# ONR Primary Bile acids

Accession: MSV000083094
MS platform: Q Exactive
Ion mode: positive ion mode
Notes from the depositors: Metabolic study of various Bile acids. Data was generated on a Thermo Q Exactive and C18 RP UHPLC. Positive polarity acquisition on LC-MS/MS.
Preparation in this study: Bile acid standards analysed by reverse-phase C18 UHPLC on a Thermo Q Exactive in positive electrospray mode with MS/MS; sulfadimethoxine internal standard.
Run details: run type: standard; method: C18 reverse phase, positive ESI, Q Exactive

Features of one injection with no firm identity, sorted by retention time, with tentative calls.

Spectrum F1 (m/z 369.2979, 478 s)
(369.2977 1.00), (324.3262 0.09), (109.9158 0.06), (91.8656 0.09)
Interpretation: Ion formula C20H42NaO4+; adduct and structure open. Another ion of the same compound would help confirm this.

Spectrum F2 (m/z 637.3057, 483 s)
(637.3041 0.11) "C33H51O8P2+ precursor", (581.2432 0.65) "C29H43O8P2+ loss of C4H8", (525.1806 0.42) "C25H35O8P2+", (469.1177 0.16) "C21H27O8P2+", (393.0864 0.42) "C15H23O8P2+", (337.0240 1.00) "C11H15O8P2+", (239.0468 0.19) "C11H12O4P+", (147.1169 0.65) "C11H15+", (83.0493 0.42) "C5H7O+", (57.0704 0.71) "C4H9+"
Interpretation: Tentative composition C33H51O8P2+.
Structure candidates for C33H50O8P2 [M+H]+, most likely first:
CC(C)(C)c1ccc(OP2(=O)OCC3(CO2)COP(=O)(Oc2ccc(C(C)(C)C)cc2C(C)(C)C)OC3)c(C(C)(C)C)c1: 0.49
other: 0.51

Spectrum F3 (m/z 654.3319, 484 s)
(638.3076 0.14), (637.3038 0.36) "C33H51O8P2+ loss of NH3", (581.2435 0.70) "C29H43O8P2+ loss of C4H11N", (525.1805 0.38) "C25H35O8P2+", (469.1176 0.13) "C21H27O8P2+", (393.0872 0.31) "C15H23O8P2+", (337.0240 1.00) "C11H15O8P2+", (147.1169 0.47) "C11H15+", (83.0492 0.23) "C5H7O+", (57.0705 0.57) "C4H9+"
Interpretation: Tentative composition C33H54NO8P2+.
Structure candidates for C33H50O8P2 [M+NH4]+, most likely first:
CC(C)(C)c1ccc(OP2(=O)OCC3(CO2)COP(=O)(Oc2ccc(C(C)(C)C)cc2C(C)(C)C)OC3)c(C(C)(C)C)c1: 0.51
other: 0.49

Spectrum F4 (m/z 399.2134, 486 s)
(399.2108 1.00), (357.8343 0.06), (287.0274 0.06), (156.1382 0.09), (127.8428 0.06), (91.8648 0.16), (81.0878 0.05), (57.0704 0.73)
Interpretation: No confident match or formula.

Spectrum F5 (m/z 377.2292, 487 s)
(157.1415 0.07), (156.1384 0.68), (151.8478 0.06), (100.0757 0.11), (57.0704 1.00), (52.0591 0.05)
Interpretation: Formula candidates: C17H33N2O7+ 0.09.

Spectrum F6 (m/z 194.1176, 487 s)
(194.1174 1.00) "C11H16NO2+ precursor", (136.0475 0.04), (135.0440 0.70) "C8H7O2+ loss of C3H9N", (129.9792 0.03), (112.9669 0.04), (111.9683 0.07), (107.0493 0.03) "C7H7O+ loss of C4H9NO", (58.0657 0.19) "C3H8N+"
Interpretation: Tentatively (4-carboxyphenyl)methyl-trimethylazanium, C[N+](C)(C)Cc1ccc(C(=O)O)cc1 (C11H16NO2, [M]+).
Structure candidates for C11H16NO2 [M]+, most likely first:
(4-carboxyphenyl)methyl-trimethylazanium, C[N+](C)(C)Cc1ccc(C(=O)O)cc1: 0.58
(3-carboxyphenyl)methyl-trimethylazanium, C[N+](C)(C)Cc1cccc(C(=O)O)c1: 0.06
other: 0.36

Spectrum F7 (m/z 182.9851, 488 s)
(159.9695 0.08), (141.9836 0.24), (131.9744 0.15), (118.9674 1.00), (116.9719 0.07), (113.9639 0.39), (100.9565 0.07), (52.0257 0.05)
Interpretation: Reads as inorganic or metal-containing ion.

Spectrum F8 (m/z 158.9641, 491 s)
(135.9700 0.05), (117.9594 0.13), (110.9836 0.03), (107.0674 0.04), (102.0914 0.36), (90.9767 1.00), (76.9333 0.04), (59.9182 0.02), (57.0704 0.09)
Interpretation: Reads as inorganic or metal-containing ion. This scan alone may not settle the call.

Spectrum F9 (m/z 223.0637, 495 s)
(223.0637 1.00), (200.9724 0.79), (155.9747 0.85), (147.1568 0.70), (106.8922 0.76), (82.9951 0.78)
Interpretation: Reads as inorganic or metal-containing ion. This scan alone may not settle the call.

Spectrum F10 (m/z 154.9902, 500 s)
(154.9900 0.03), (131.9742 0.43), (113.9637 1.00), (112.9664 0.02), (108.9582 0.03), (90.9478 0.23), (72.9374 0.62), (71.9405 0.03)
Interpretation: Reads as inorganic or metal-containing ion.

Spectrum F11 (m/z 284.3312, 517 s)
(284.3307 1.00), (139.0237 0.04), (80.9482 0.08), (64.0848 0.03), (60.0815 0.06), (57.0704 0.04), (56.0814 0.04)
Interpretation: Ion formula C19H42N+; adduct and structure open.

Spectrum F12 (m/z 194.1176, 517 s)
(194.1174 1.00) "C11H16NO2+ precursor", (142.8641 0.02), (136.0479 0.03), (135.0440 0.68) "C8H7O2+ loss of C3H9N", (112.9669 0.03), (111.9679 0.03), (88.0473 0.02), (76.8930 0.02), (70.0793 0.02), (58.0656 0.23) "C3H8N+"
Interpretation: Tentatively (4-carboxyphenyl)methyl-trimethylazanium, C[N+](C)(C)Cc1ccc(C(=O)O)cc1 (C11H16NO2, [M]+).
Structure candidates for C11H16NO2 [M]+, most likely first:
(4-carboxyphenyl)methyl-trimethylazanium, C[N+](C)(C)Cc1ccc(C(=O)O)cc1: 0.57
(3-carboxyphenyl)methyl-trimethylazanium, C[N+](C)(C)Cc1cccc(C(=O)O)c1: 0.06
other: 0.37

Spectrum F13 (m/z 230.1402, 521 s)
(230.1399 1.00) "C12H16N5+ precursor", (194.9895 0.05), (189.1132 0.07) "C10H13N4+ loss of C2H3N", (175.1993 0.04), (149.0821 0.05) "C7H9N4+ loss of C5H7N", (148.0868 0.14) "C8H10N3+ loss of C4H6N2", (124.0873 0.06) "C6H10N3+", (109.9441 0.05), (95.9537 0.04), (58.0656 0.04) "C3H8N+"
Interpretation: Ion formula C12H16N5+; adduct and structure open. This scan alone may not settle the call.

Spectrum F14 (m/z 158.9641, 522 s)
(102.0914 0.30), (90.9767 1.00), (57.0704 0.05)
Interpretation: Reads as inorganic or metal-containing ion.

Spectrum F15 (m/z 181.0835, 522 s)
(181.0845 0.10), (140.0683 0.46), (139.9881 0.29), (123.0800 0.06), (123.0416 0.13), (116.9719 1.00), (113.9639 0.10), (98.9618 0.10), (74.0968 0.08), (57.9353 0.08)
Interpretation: Tentative composition C8H14NaO3+. This spectrum alone may not be enough to confirm it. Much of the strong signal is not assigned to this ion.

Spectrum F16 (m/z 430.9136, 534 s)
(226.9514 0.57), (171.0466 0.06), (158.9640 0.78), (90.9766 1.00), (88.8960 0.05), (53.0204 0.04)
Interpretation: Probably not a sample metabolite as such: salt cluster ion, C6H6O12Na7+.

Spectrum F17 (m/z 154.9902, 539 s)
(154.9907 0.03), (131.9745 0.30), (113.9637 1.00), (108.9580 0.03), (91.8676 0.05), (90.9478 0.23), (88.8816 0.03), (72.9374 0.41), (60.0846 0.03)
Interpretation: Reads as inorganic or metal-containing ion.

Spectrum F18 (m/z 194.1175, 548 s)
(194.1174 1.00) "C11H16NO2+ precursor", (135.0440 0.71) "C8H7O2+ loss of C3H9N", (111.9683 0.07), (95.1265 0.05), (58.0656 0.21) "C3H8N+", (52.0536 0.05)
Interpretation: Tentatively (4-carboxyphenyl)methyl-trimethylazanium, C[N+](C)(C)Cc1ccc(C(=O)O)cc1 (C11H16NO2, [M]+).
Structure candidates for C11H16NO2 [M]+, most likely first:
(4-carboxyphenyl)methyl-trimethylazanium, C[N+](C)(C)Cc1ccc(C(=O)O)cc1: 0.57
(3-carboxyphenyl)methyl-trimethylazanium, C[N+](C)(C)Cc1cccc(C(=O)O)c1: 0.06
other: 0.37

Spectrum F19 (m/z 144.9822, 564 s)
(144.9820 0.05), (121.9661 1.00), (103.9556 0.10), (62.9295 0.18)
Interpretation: Reads as inorganic or metal-containing ion.

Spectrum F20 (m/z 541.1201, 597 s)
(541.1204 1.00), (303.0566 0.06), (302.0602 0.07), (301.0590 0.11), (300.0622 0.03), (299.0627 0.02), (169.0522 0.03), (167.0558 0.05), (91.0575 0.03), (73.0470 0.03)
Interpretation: Unknown.

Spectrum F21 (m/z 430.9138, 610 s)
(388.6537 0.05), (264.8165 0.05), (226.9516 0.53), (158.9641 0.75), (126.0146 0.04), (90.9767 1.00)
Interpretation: Probably not a sample metabolite as such: salt cluster ion, C6H6O12Na7+.

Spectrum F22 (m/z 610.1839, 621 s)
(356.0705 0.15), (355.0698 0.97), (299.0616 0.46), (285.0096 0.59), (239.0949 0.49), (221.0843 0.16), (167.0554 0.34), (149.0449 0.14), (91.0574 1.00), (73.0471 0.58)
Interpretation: Reads as siloxane background ion.

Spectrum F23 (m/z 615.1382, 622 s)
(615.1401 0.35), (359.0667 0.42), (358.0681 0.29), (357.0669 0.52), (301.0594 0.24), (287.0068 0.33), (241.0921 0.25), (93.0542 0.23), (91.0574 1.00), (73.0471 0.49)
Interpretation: Unassigned.

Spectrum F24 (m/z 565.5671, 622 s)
(565.5646 0.06) "C36H73N2O2+ precursor", (327.3375 0.22) "C20H43N2O+", (311.3156 0.14), (310.3444 0.07), (310.3099 1.00) "C20H40NO+", (309.3266 0.32) "C20H41N2+", (299.3062 0.21) "C18H39N2O+", (283.2824 0.08), (282.2787 0.98) "C18H36NO+", (281.2966 0.32)
Interpretation: [M+H]+ of C36H72N2O2; probably N-[2-(hexadecanoylamino)ethyl]octadecanamide, CCCCCCCCCCCCCCCCCC(=O)NCCNC(=O)CCCCCCCCCCCCCCC or a near isomer.
Structure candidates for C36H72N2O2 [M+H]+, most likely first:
N-[2-(hexadecanoylamino)ethyl]octadecanamide, CCCCCCCCCCCCCCCCCC(=O)NCCNC(=O)CCCCCCCCCCCCCCC: 0.73
other: 0.27

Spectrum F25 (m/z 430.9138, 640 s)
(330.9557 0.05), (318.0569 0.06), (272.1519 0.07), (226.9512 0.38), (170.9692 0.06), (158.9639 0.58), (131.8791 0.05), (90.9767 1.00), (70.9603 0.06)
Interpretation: Probably not a sample metabolite as such: salt cluster ion, C6H6O12Na7+.

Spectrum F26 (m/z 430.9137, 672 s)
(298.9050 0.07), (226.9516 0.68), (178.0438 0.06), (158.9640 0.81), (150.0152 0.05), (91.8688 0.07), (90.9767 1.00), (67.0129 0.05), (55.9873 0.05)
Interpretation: Probably not a sample metabolite as such: salt cluster ion, C6H6O12Na7+.

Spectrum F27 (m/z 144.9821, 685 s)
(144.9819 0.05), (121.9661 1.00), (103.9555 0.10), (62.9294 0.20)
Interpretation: Reads as inorganic or metal-containing ion.

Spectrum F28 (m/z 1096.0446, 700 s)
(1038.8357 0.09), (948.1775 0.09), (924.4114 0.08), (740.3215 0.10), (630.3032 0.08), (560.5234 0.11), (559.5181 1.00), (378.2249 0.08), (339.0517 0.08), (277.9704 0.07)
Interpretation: Ion formula C68H136N4NaO4+; adduct and structure open. Another ion of the same compound would help confirm this. Much of the strong signal is not assigned to this ion.

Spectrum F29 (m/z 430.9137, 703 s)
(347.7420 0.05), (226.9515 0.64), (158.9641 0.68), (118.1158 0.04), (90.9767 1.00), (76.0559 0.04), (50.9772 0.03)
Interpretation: Probably not a sample metabolite as such: salt cluster ion, C6H6O12Na7+.

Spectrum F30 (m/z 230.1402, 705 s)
(230.1403 1.00) "C12H16N5+ precursor", (219.7985 0.05), (149.0831 0.05) "C7H9N4+ loss of C5H7N", (148.0863 0.08) "C8H10N3+ loss of C4H6N2", (124.0871 0.12) "C6H10N3+", (65.9138 0.04), (58.0655 0.12) "C3H8N+"
Interpretation: Ion formula C12H16N5+; adduct and structure open. This scan alone may not settle the call.

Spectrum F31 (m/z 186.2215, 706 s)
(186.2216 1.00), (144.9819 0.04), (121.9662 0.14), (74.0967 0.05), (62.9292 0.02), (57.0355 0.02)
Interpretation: Tentative composition C12H28N+.

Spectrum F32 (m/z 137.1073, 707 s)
(137.1070 1.00) "C8H13N2+ precursor", (128.9505 0.03), (121.0884 0.05) "C8H11N+•", (119.0601 0.04), (109.0760 0.03) "C6H9N2+ loss of C2H4", (97.0757 0.04) "C5H9N2+ loss of C3H4", (96.0809 0.07) "C6H10N+ loss of C2H3N", (96.0558 0.09), (95.0602 0.03) "C5H7N2+ loss of C3H6", (55.9347 0.02)
Interpretation: Ion formula C8H13N2+; adduct and structure open.

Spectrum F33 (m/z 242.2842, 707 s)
(242.2843 1.00) "C16H36N+ precursor", (184.8895 0.07), (165.1275 0.03), (162.8630 0.03), (130.9860 0.02), (130.1590 0.06) "C8H20N+", (98.0601 0.05), (71.0858 0.17) "C5H11+", (64.8848 0.02), (57.0703 0.12) "C4H9+"
Interpretation: Ion formula C16H36N+; adduct and structure open. This scan alone may not settle the call.

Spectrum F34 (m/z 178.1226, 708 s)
(178.1225 1.00) "C11H16NO+ precursor", (161.1076 0.05), (161.0707 0.02), (155.9745 0.09), (138.0912 0.03) "C8H12NO+ loss of C3H4", (137.1071 0.05), (136.0865 0.05), (119.0491 0.29) "C8H7O+ loss of C3H9N", (91.0543 0.08) "C7H7+ loss of C4H9NO", (58.0656 0.14) "C3H8N+"
Interpretation: C11H16NO+; most likely C11H16NO as [M]+. No structure assigned.
Structure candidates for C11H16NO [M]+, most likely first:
trimethyl(phenacyl)azanium, C[N+](C)(C)CC(=O)c1ccccc1: 0.15
(2-formylphenyl)methyl-trimethylazanium, C[N+](C)(C)Cc1ccccc1C=O: 0.13
(4-formylphenyl)methyl-trimethylazanium, C[N+](C)(C)Cc1ccc(C=O)cc1: 0.04
other: 0.68
